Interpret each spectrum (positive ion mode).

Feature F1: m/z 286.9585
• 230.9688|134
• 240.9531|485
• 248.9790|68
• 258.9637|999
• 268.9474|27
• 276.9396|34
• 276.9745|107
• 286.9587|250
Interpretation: Likely inorganic or metal-containing ion. Elutes at 0.6 min.

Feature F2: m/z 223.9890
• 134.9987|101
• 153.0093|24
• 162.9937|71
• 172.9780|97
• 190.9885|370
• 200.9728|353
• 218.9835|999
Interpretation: Likely metal adduct ion. Elutes at 0.6 min.

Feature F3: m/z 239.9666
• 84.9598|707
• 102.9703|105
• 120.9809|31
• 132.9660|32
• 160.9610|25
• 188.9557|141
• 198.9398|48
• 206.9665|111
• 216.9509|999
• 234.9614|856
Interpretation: Likely inorganic or metal-containing ion. Elutes at 0.6 min.

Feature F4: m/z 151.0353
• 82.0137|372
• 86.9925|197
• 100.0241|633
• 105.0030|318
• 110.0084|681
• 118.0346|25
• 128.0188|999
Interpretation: Probably not a sample metabolite as such: magnesium adduct ion, MgC5H7N2O2+. Elutes at 0.6 min.

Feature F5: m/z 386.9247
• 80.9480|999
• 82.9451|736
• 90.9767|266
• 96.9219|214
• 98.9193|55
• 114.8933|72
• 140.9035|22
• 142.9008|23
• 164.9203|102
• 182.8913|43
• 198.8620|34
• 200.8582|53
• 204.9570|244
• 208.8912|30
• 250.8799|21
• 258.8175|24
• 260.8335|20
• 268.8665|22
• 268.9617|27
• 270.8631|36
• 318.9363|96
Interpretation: Likely inorganic or metal-containing ion. Elutes at 0.6 min.

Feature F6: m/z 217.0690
• 93.0700|9
• 95.0491|6 (C6H7O+ (CH7NaO5 lost))
• 95.0857|6
• 109.0647|6 (C7H9O+ (H5NaO5 lost))
• 109.1014|7
• 111.0805|18
• 116.0707|7
• 137.0600|19
• 155.0704|8
• 163.9868|6
• 172.1118|5
• 185.0423|19 (C6H10NaO5+ (CH4O lost))
• 199.0584|5 (C7H12NaO5+ (H2O lost))
• 217.0687|999 (C7H14NaO6+ (precursor))
Interpretation: Ion formula probably C7H14NaO6+. A better scan would help confirm this. Elutes at 0.6 min.

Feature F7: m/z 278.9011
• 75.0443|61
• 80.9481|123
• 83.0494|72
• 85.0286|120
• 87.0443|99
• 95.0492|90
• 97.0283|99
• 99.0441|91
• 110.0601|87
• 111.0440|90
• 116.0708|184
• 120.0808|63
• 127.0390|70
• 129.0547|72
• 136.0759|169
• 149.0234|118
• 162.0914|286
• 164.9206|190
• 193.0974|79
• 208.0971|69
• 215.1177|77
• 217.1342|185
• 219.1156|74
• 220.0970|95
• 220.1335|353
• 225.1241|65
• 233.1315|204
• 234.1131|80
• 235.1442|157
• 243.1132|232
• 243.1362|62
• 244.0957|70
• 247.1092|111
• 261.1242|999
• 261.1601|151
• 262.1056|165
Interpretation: Likely inorganic or metal-containing ion. A better scan would help confirm this. Elutes at 0.6 min.

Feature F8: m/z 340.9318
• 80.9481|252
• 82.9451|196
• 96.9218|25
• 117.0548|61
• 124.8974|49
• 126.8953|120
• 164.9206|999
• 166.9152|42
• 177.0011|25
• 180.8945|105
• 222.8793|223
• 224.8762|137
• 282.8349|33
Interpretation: Likely inorganic or metal-containing ion. Elutes at 0.6 min.

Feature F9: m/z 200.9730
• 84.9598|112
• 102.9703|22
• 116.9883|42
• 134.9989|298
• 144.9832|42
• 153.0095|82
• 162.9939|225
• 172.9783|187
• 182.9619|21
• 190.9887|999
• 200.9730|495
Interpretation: Probably not a sample metabolite as such: calcium adduct ion, CaC8H3NO3+. Elutes at 0.6 min.

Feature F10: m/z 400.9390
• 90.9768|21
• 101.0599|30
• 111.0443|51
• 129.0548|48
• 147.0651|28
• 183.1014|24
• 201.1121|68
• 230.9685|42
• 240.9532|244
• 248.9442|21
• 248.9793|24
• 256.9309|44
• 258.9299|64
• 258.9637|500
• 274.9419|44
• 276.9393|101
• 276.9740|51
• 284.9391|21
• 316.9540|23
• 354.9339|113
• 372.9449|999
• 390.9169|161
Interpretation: Likely inorganic or metal-containing ion. Elutes at 0.6 min.

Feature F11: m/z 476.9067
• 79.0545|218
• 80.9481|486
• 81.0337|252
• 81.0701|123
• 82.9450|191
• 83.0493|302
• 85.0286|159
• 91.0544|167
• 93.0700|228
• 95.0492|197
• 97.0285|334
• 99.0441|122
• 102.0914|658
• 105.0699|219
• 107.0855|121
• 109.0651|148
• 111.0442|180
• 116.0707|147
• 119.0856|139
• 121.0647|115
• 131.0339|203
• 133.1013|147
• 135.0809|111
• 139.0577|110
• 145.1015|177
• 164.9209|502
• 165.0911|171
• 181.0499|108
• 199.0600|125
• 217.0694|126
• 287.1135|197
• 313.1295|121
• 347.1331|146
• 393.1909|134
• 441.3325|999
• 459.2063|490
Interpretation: Likely inorganic or metal-containing ion. A better scan would help confirm this. Elutes at 0.6 min.

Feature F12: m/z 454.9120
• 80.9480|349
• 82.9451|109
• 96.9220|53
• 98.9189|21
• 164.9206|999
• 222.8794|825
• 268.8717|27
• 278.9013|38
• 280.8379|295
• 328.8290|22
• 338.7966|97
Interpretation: Likely inorganic or metal-containing ion. Elutes at 0.6 min.

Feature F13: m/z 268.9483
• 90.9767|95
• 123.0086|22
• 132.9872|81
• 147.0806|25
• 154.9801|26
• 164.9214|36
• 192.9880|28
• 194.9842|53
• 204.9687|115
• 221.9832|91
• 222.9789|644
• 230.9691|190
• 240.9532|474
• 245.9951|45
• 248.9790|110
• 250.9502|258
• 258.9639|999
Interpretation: Likely inorganic or metal-containing ion. Elutes at 0.6 min.

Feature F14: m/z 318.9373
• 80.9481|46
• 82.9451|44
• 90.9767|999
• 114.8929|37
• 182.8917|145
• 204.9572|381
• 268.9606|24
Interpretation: Likely inorganic or metal-containing ion. Elutes at 0.6 min.

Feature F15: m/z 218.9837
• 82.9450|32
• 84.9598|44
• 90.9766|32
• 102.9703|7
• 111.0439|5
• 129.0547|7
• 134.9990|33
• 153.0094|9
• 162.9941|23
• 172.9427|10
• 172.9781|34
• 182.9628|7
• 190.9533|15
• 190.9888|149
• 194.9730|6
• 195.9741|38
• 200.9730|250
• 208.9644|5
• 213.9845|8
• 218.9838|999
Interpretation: Likely inorganic or metal-containing ion. Elutes at 0.6 min.

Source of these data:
Source given for the study: environmental samples
MS platform: Q Exactive
Study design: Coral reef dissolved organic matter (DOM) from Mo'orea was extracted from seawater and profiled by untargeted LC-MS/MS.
Material: seawater DOM (PPL extract)
Method: Q Exactive LC-MS/MS, PPL extract
Setting: coral reef, Mo'orea
Title: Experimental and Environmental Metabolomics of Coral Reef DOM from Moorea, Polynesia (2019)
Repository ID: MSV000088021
